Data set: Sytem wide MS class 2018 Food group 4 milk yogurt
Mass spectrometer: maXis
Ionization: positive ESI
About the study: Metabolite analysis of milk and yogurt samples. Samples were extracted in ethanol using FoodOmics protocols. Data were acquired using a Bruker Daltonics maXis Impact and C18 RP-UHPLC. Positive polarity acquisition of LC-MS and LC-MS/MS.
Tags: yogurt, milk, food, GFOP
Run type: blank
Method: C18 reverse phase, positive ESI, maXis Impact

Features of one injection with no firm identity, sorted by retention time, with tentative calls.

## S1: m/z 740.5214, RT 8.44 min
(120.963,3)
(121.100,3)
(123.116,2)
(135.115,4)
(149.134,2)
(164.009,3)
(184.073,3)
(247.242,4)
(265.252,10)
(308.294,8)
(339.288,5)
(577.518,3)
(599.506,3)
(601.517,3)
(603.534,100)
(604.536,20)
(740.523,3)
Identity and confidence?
Tentative composition C41H75NO8P+. This scan alone may not settle the call.
Peak assignments: m/z 740.523 C41H75NO8P+ precursor | m/z 603.534 C39H71O4+ | m/z 339.288 C21H39O3+ | m/z 308.294 C20H38NO+ | m/z 265.252 C18H33O+

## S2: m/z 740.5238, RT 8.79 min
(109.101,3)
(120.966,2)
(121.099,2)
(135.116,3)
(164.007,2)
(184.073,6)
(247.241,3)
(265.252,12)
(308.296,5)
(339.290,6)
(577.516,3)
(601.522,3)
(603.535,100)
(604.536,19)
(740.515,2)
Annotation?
Likely the lipid PE 34:1 (C39H76NO8P, [M+Na]+). Another ion of the same compound would help confirm this.
Peak assignments: m/z 740.515 C39H76NNaO8P+ precursor | m/z 339.290 C21H39O3+ | m/z 308.296 C20H38NO+ | m/z 265.252 C18H33O+

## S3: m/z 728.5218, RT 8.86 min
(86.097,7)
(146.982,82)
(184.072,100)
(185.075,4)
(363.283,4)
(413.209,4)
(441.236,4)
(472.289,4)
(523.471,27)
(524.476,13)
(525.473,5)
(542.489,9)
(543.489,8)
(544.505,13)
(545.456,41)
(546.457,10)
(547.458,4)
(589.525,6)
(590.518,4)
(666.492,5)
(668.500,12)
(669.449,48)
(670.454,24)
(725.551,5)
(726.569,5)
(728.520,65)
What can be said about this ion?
Tentative composition C38H76NNaO8P+. Class: Glycerophospholipids.
Peak assignments: m/z 728.520 C38H76NNaO8P+ precursor | m/z 669.449 C35H67NaO8P+ | m/z 668.500 C36H72NNaO6P+ | m/z 544.505 C34H67NNaO2+ | m/z 543.489 C33H68O3P+ | m/z 542.489 C34H65NNaO2+ | m/z 146.982 C2H5NaO4P+ | m/z 86.097 C5H12N+

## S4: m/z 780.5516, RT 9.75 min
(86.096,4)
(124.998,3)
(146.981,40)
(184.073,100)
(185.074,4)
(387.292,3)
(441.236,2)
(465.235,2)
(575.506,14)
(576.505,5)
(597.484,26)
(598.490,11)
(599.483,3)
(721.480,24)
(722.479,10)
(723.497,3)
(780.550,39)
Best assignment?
Tentative composition C42H80NNaO8P+. Class: Glycerophospholipids.
Peak assignments: m/z 780.550 C42H80NNaO8P+ precursor | m/z 721.480 C39H71NaO8P+ | m/z 146.981 C2H5NaO4P+

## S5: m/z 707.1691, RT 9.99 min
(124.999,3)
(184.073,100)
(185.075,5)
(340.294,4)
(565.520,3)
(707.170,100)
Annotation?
Reads as siloxane background ion. This scan alone may not settle the call.

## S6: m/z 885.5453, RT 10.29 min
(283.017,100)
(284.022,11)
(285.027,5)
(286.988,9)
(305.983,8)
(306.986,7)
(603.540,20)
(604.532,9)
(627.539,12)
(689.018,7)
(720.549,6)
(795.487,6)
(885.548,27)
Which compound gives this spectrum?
Likely the lipid PI 36:2 (C45H83O13P, [M+Na]+).

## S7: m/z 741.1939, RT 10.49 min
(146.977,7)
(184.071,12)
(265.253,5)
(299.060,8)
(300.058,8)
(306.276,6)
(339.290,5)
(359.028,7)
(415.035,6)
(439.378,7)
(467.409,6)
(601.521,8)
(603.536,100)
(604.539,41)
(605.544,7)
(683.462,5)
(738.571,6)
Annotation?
Reads as siloxane background ion. This scan alone may not settle the call.

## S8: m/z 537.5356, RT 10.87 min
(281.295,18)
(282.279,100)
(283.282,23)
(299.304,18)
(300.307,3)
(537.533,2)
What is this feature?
Tentatively N-[2-(hexadecanoylamino)ethyl]hexadecanamide, CCCCCCCCCCCCCCCC(=O)NCCNC(=O)CCCCCCCCCCCCCCC or a related isomer (C34H68N2O2, [M+H]+). Class: Fatty Acyls.
Structure candidates for C34H68N2O2 [M+H]+, most likely first: 0.68 N-[2-(hexadecanoylamino)ethyl]hexadecanamide, CCCCCCCCCCCCCCCC(=O)NCCNC(=O)CCCCCCCCCCCCCCC | 0.32 not listed
Peak assignments: m/z 537.533 C34H69N2O2+ precursor | m/z 282.279 C18H36NO+ | m/z 281.295 C18H37N2+

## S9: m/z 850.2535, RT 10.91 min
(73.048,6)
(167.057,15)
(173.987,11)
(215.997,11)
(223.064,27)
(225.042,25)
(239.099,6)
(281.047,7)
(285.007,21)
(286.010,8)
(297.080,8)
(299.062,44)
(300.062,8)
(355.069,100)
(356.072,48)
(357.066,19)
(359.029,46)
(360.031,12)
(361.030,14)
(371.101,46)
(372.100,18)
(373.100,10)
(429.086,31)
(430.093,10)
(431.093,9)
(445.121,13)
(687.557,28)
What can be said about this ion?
Reads as siloxane background ion.

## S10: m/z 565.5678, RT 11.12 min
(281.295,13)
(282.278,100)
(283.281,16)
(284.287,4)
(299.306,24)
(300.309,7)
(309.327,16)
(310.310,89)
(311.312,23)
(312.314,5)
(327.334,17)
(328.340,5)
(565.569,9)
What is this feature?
Tentatively N-[2-(hexadecanoylamino)ethyl]octadecanamide, CCCCCCCCCCCCCCCCCC(=O)NCCNC(=O)CCCCCCCCCCCCCCC or a related isomer (C36H72N2O2, [M+H]+). Class: Fatty Acyls.
Structure candidates for C36H72N2O2 [M+H]+, most likely first: 0.43 N-[2-(hexadecanoylamino)ethyl]octadecanamide, CCCCCCCCCCCCCCCCCC(=O)NCCNC(=O)CCCCCCCCCCCCCCC | 0.57 not listed
Peak assignments: m/z 565.569 C36H73N2O2+ precursor | m/z 310.310 C20H40NO+ | m/z 309.327 C20H41N2+ | m/z 299.306 C18H39N2O+ | m/z 282.278 C18H36NO+ | m/z 281.295 C18H37N2+

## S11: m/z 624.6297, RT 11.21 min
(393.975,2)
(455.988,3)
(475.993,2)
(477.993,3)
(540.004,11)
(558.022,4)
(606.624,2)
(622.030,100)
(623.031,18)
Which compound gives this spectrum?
Tentative composition C40H82NO3+. Some main peaks are unassigned, so the spectrum may be mixed.

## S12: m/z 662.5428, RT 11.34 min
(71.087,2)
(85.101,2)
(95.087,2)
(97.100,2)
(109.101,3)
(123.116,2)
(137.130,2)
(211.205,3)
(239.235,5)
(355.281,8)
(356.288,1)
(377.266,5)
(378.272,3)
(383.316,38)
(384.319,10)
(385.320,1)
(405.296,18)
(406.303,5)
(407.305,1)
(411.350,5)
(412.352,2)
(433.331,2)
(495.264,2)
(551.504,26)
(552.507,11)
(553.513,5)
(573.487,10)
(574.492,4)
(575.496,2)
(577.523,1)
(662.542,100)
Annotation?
No confident match or formula.

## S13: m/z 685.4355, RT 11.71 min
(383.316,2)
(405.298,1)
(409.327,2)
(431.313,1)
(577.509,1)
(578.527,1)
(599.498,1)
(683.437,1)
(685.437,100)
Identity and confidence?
Composition C42H63NaO4P+; not identified further. Another ion of the same compound would help confirm this.

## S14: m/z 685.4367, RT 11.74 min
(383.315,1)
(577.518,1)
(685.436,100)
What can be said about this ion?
Composition C42H63NaO4P+; not identified further. Another ion of the same compound would help confirm this.

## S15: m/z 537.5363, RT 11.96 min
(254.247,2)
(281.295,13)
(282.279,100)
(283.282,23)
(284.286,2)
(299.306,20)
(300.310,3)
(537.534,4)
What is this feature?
Tentatively N-[2-(hexadecanoylamino)ethyl]hexadecanamide, CCCCCCCCCCCCCCCC(=O)NCCNC(=O)CCCCCCCCCCCCCCC or a related isomer (C34H68N2O2, [M+H]+). Class: Fatty Acyls.
Structure candidates for C34H68N2O2 [M+H]+, most likely first: 0.68 N-[2-(hexadecanoylamino)ethyl]hexadecanamide, CCCCCCCCCCCCCCCC(=O)NCCNC(=O)CCCCCCCCCCCCCCC | 0.32 not listed
Peak assignments: m/z 537.534 C34H69N2O2+ precursor | m/z 299.306 C18H39N2O+ | m/z 282.279 C18H36NO+ | m/z 281.295 C18H37N2+

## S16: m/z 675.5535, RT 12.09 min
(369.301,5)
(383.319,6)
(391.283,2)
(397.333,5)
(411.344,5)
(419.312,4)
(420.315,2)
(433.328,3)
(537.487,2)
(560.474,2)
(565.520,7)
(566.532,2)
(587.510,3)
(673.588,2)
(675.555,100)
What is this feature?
C40H76NaO6+; most likely C40H76O6 as [M+Na]+. No structure assigned. Class: Glycerolipids.
Peak assignments: m/z 675.555 C40H76NaO6+ precursor | m/z 565.520 C36H69O4+ | m/z 433.328 C25H46NaO4+ | m/z 419.312 C24H44NaO4+ | m/z 411.344 C23H48NaO4+ | m/z 397.333 C24H45O4+ | m/z 391.283 C22H40NaO4+ | m/z 369.301 C22H41O4+
